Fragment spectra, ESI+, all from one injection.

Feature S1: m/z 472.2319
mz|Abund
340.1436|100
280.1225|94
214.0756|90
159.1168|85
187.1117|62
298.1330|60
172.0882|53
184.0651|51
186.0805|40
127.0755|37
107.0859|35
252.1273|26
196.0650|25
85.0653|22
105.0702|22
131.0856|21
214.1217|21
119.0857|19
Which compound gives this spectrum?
Fragments with one fitting formula: 159.1168 C12H15+, 131.0856 C10H11+, 127.0755 C7H11O2+, 119.0857 C9H11+, 107.0859 C8H11+, 105.0702 C8H9+, 85.0653 C5H9O+. Retention time: 9.0 min.

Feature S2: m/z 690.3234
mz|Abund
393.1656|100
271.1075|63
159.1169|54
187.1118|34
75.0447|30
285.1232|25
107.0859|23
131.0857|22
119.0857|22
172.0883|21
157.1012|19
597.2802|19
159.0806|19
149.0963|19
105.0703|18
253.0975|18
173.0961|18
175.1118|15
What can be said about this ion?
Fragments with one fitting formula: 173.0961 C12H13O+, 159.1169 C12H15+, 157.1012 C12H13+, 149.0963 C10H13O+, 131.0857 C10H11+, 119.0857 C9H11+, 107.0859 C8H11+, 105.0703 C8H9+. Retention time: 9.0 min.

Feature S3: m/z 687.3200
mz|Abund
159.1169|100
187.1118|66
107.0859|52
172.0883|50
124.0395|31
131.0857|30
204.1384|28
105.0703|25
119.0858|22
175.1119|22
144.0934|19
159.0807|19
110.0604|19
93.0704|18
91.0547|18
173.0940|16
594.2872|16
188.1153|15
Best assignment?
Fragments with one fitting formula: 159.1169 C12H15+, 131.0857 C10H11+, 124.0395 C6H6NO2+, 119.0858 C9H11+, 110.0604 C6H8NO+, 107.0859 C8H11+, 105.0703 C8H9+, 93.0704 C7H9+, 91.0547 C7H7+. Retention time: 8.9 min.

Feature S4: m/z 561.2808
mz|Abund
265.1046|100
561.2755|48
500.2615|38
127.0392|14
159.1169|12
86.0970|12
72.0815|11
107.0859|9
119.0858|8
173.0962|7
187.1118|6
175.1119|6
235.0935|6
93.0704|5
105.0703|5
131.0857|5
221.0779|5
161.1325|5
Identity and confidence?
Ion formula probably C29H41N2O9+. Retention time: 9.0 min.

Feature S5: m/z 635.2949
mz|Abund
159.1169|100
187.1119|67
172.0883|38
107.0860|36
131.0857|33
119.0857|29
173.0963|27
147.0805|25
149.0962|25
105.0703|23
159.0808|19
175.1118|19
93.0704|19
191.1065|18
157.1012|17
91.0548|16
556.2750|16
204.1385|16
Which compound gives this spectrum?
Fragments with one fitting formula: 159.1169 C12H15+, 157.1012 C12H13+, 149.0962 C10H13O+, 131.0857 C10H11+, 119.0857 C9H11+, 107.0860 C8H11+, 105.0703 C8H9+, 93.0704 C7H9+, 91.0548 C7H7+. Retention time: 9.0 min.

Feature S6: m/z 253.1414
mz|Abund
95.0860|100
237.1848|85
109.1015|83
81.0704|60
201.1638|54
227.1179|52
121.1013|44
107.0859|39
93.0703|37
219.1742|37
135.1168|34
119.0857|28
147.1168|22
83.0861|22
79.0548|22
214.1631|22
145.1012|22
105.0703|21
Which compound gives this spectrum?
Ion formula probably C12H22NaO4+. Possibly formed in the source. Retention time: 9.0 min.
Peaks:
  79.0548 C6H7+ (loss of C6H15NaO4)
  81.0704 C6H9+ (loss of C6H13NaO4)
  83.0861 C6H11+ (loss of C6H11NaO4)
  93.0703 C7H9+ (loss of C5H13NaO4)
  95.0860 C7H11+ (loss of C5H11NaO4)
  105.0703 C8H9+ (loss of C4H13NaO4)
  107.0859 C8H11+ (loss of C4H11NaO4)
  109.1015 C8H13+ (loss of C4H9NaO4)
  119.0857 C9H11+ (loss of C3H11NaO4)
  121.1013 C9H13+ (loss of C3H9NaO4)
  135.1168 C10H15+ (loss of C2H7NaO4)
  145.1012 C11H13+ (loss of CH9NaO4)
  147.1168 C11H15+ (loss of CH7NaO4)

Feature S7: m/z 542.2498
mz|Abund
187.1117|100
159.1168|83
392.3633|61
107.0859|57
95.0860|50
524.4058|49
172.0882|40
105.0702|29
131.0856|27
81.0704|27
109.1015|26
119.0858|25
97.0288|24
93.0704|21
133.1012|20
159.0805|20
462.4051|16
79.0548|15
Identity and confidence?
Fragments with one fitting formula: 159.1168 C12H15+, 133.1012 C10H13+, 131.0856 C10H11+, 119.0858 C9H11+, 109.1015 C8H13+, 107.0859 C8H11+, 105.0702 C8H9+, 97.0288 C5H5O2+, 95.0860 C7H11+, 93.0704 C7H9+, 81.0704 C6H9+, 79.0548 C6H7+. Retention time: 9.0 min.

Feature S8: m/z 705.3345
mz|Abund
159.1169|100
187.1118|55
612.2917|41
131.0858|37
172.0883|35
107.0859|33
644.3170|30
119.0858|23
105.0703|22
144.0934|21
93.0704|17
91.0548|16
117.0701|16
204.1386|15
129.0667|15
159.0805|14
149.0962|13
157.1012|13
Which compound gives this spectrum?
Fragments with one fitting formula: 159.1169 C12H15+, 159.0805 C11H11O+, 157.1012 C12H13+, 149.0962 C10H13O+, 131.0858 C10H11+, 119.0858 C9H11+, 117.0701 C9H9+, 107.0859 C8H11+, 105.0703 C8H9+, 93.0704 C7H9+, 91.0548 C7H7+. Retention time: 9.0 min.

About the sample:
Organism: Streptomyces sp. 11-1-2
Instrument: Q Exactive
Medium: yeast extract-malt extract-starch agar
Genotype: wild type
Material: agar culture ethyl acetate extract
Time: 14 days
Strain: 11-1-2
Dataset: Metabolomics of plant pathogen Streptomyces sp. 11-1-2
